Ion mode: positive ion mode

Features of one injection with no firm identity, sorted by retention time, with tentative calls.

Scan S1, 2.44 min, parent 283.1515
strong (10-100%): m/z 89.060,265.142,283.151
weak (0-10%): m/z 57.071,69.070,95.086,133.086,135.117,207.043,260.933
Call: Best ion formula, uncertain: C13H24NaO5+. This spectrum alone may not be enough to confirm it.
Peak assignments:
- 283.151 = C13H24NaO5+ precursor
- 265.142 = C13H22NaO4+ (H2O lost)
- 135.117 = C10H15+
- 133.086 = C6H13O3+
- 95.086 = C7H11+
- 89.060 = C4H9O2+
- 69.070 = C5H9+
- 57.071 = C4H9+

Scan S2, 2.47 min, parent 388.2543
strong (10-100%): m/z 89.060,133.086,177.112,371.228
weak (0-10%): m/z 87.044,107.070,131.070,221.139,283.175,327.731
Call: Likely Octaethylene glycol, OCCOCCOCCOCCOCCOCCOCCOCCO (C16H34O9, [M+NH4]+). Class: Organooxygen compounds.
Peak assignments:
- 371.228 = C16H35O9+ (NH3 lost)
- 177.112 = C8H17O4+
- 133.086 = C6H13O3+
- 89.060 = C4H9O2+
Chance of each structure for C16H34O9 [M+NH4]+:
- Octaethylene glycol, OCCOCCOCCOCCOCCOCCOCCOCCO (73%)
- other (27%)

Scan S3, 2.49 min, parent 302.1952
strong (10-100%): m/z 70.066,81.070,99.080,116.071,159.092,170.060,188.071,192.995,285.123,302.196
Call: Best ion formula, uncertain: C15H28NO5+. A better scan would help confirm this.
Peak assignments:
- 302.196 = C15H28NO5+ precursor
- 116.071 = C5H10NO2+
- 99.080 = C6H11O+
- 81.070 = C6H9+
- 70.066 = C4H8N+
Chance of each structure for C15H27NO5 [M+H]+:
- CC1CCCC(CC(=O)OC(CC(=O)[O-])C[N+](C)(C)C)O1 (in silico) (9%)
- other (91%)

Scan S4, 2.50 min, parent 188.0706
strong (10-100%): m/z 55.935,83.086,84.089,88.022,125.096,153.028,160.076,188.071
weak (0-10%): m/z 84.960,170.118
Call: Best ion formula, uncertain: C11H10NO2+.

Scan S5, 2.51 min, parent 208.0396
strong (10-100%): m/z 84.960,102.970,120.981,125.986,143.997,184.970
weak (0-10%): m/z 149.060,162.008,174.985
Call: Likely calcium adduct ion: CaC7H10N3O2+.

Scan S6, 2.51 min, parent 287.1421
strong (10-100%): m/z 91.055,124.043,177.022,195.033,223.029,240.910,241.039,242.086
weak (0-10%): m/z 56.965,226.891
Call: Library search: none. No formula scored well. Neutral losses: C2H7N to 242.086. Small ions: 91.055 C7H7+. Possible markers: 91.055 (benzyl or tropylium).

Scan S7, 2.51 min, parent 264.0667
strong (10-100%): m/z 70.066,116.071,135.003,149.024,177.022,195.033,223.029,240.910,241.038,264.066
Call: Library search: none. No formula scored well. Small ions: 116.071 C5H10NO2+, 70.066 C4H8N+. Possible markers: 70.066 (proline immonium).

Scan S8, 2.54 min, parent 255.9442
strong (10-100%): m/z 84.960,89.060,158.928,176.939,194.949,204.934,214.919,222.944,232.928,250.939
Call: Reads as inorganic or metal-containing ion.

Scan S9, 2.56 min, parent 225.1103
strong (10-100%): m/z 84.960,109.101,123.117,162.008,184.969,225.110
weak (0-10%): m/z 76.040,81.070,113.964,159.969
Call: Ion formula C10H18NaO4+; adduct and structure open. This ion alone may not settle the call.

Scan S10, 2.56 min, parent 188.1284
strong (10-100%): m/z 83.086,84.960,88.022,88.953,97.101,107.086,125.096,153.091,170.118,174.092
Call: Tentatively 9-amino-9-oxononanoic acid, NC(=O)CCCCCCCC(=O)O (C9H17NO3, [M+H]+). Class: Fatty Acyls.
Peak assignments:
- 170.118 = C9H16NO2+ (H2O lost)
- 153.091 = C9H13O2+ (H2O + NH3 lost)
- 125.096 = C8H13O+ (CH5NO2 lost)
- 107.086 = C8H11+ (CH7NO3 lost)
- 97.101 = C7H13+ (C2H5NO3 lost)
- 83.086 = C6H11+
Chance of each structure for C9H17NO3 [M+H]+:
- 9-amino-9-oxononanoic acid, NC(=O)CCCCCCCC(=O)O (55%)
- other (45%)

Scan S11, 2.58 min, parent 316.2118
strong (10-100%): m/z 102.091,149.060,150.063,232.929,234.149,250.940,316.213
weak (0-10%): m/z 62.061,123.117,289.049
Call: Best ion formula, uncertain: C16H30NO5+.
Peak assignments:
- 316.213 = C16H30NO5+ precursor
- 234.149 = C14H20NO2+ (C2H10O3 lost)
- 149.060 = C9H9O2+
- 123.117 = C9H15+
- 102.091 = C5H12NO+
- 62.061 = C2H8NO+

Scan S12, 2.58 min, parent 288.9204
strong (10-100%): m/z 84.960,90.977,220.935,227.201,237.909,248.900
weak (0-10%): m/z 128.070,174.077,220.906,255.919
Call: Reads as inorganic or metal-containing ion.

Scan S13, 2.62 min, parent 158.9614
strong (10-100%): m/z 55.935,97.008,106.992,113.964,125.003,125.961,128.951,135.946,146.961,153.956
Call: Reads as inorganic or metal-containing ion.

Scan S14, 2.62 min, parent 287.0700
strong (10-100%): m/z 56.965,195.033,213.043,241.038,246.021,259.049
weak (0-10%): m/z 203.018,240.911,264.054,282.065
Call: Reads as metal adduct ion.

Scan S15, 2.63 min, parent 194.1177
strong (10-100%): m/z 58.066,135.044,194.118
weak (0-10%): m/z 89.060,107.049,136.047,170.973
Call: Tentatively (4-carboxyphenyl)methyl-trimethylazanium, C[N+](C)(C)Cc1ccc(C(=O)O)cc1 (C11H16NO2, [M]+).
Peak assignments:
- 194.118 = C11H16NO2+ precursor
- 135.044 = C8H7O2+ (C3H9N lost)
- 107.049 = C7H7O+ (C4H9NO lost)
- 58.066 = C3H8N+
Chance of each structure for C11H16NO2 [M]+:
- (4-carboxyphenyl)methyl-trimethylazanium, C[N+](C)(C)Cc1ccc(C(=O)O)cc1 (58%)
- (3-carboxyphenyl)methyl-trimethylazanium, C[N+](C)(C)Cc1cccc(C(=O)O)c1 (6%)
- other (36%)
